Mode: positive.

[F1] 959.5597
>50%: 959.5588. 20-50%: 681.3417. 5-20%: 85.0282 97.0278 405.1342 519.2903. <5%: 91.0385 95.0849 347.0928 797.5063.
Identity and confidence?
Mass differences fit C6H10O5 to 797.5063. Small ions: 97.0278 C5H5O2+, 95.0849 C7H11+, 91.0385 C3H7O3+, 85.0282 C4H5O2+. Retention 360 s.

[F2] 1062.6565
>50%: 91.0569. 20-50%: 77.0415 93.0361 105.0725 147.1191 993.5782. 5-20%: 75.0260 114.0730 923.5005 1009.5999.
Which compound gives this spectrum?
No annotation. Retention 357 s.

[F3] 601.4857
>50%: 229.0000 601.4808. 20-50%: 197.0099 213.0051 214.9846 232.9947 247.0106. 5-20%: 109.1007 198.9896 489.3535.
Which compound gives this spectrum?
Small ions: 109.1007 C8H13+. Retention 332 s.

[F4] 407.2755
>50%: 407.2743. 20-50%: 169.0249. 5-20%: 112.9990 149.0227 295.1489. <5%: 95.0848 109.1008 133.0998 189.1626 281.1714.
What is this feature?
Small ions: 133.0998 C10H13+, 109.1008 C8H13+, 95.0848 C7H11+. Retention 328 s.

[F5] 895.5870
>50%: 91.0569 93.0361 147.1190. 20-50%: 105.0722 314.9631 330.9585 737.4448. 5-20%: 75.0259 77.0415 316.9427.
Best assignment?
Unknown. Retention 344 s.

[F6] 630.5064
>50%: 335.2561 [C21H35O3+]. 20-50%: 81.0696 [C6H9+] 93.0694 [C7H9+] 95.0849 [C7H11+]. 5-20%: 79.0540 [C6H7+] 107.0849 [C8H11+] 109.1006 [C8H13+] 119.0848 [C9H11+] 121.1005 [C9H13+] 135.1162 [C10H15+].
Annotation?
Tentative composition C39H68NO5+. Retention 373 s.

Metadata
Organism or sample type: Cucumis melo
MS platform: Q Exactive
Preparation in this study: Radicles extracted with methanol; C18 UHPLC (Kinetex 50x2 mm) with water/acetonitrile + 0.1% formic acid gradient; Q-Exactive positive-mode data-dependent MS/MS.
Study design: Melon seeds were treated with Bacillus subtilis or purified extracellular matrix components (TasA, fengycin) and the metabolome of the resulting radicles was profiled by untargeted LC-MS/MS. The design compares treated radicles with water-treated controls.
Treatment: fengycin
Material: seed radicle
Study: Bacterized roots 3 (missing samples)
MassIVE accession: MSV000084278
